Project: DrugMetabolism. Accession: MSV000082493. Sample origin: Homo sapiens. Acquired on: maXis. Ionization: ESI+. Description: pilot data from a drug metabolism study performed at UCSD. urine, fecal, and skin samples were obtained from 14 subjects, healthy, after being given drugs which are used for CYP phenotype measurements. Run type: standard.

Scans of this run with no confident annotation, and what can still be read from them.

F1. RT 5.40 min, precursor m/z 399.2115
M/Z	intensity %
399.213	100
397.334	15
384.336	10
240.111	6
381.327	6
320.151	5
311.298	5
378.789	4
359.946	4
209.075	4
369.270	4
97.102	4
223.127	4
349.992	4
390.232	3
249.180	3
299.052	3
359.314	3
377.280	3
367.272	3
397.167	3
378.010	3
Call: By mass alone: 97.102 C7H13+.

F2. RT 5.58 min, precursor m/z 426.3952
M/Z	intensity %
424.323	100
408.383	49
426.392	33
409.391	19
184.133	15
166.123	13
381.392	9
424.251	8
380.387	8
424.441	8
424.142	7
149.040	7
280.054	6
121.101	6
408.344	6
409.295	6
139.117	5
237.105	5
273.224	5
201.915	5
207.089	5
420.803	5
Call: Mass differences fit H2O to 408.383. By mass alone: 121.101 C9H13+.

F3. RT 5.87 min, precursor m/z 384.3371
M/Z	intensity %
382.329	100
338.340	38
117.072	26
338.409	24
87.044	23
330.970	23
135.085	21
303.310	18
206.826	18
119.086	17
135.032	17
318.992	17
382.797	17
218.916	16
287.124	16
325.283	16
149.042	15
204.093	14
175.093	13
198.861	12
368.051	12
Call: By mass alone: 119.086 C9H11+, 87.044 C4H7O2+.

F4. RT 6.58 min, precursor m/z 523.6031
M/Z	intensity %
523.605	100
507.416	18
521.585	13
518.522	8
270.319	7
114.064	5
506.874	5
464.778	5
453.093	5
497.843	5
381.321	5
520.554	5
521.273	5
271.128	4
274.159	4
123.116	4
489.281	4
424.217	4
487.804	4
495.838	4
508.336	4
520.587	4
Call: Ion formula probably C36H76N+. What was isolated is the M+1 isotope of that ion.

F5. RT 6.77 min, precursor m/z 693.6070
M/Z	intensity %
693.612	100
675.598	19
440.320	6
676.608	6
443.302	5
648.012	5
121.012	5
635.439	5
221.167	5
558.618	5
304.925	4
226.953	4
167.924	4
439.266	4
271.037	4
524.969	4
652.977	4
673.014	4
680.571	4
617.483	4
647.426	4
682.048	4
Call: Mass differences fit H2O to 675.598.

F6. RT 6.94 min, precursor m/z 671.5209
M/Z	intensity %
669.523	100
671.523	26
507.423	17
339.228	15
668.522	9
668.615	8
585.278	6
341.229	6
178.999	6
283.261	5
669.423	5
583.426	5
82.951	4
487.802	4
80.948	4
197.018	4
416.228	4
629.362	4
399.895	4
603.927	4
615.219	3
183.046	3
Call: Ion formula probably C42H71O6+. Another ion of the same compound would help confirm this.

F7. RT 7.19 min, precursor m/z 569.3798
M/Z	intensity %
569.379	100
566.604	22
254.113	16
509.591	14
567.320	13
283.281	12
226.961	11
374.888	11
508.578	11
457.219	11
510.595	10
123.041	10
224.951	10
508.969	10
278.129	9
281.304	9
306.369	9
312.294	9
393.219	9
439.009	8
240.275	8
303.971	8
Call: Ion formula C33H54NaO6+; adduct and structure open. Another ion of the same compound would help confirm this.

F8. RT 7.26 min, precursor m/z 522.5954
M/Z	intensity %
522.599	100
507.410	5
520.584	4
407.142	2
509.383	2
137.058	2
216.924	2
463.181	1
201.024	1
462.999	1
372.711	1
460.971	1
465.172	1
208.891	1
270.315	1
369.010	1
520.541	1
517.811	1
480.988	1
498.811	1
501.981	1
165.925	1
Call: Ion formula probably C36H76N+.
